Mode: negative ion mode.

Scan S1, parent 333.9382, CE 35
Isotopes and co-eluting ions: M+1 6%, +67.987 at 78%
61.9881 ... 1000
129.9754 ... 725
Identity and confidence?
Probably not a sample metabolite as such: salt cluster ion, C4H4NO11Na4-. Confidence 0.96. RT = 538 s

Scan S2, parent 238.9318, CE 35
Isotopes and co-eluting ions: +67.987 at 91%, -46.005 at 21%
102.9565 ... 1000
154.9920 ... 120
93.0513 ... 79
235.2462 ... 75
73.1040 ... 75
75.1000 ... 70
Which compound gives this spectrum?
Probably not a sample metabolite as such: salt cluster ion, C3H3O6ClNa3-. A better scan would help confirm this. Confidence 0.93. RT = 538 s

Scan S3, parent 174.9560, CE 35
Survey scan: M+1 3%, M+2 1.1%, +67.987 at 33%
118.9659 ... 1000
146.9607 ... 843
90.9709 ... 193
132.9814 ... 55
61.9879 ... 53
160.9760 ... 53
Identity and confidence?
Probably not a sample metabolite as such: calcium adduct ion, CaC3H3O6-. Confidence 0.89. RT = 539 s

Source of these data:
Organism or sample type: Vibrio cholerae
MS platform: Thermo Fusion Orbitrap
Material: bacterial cells
Method: rp neg
Strain: N16961 background
This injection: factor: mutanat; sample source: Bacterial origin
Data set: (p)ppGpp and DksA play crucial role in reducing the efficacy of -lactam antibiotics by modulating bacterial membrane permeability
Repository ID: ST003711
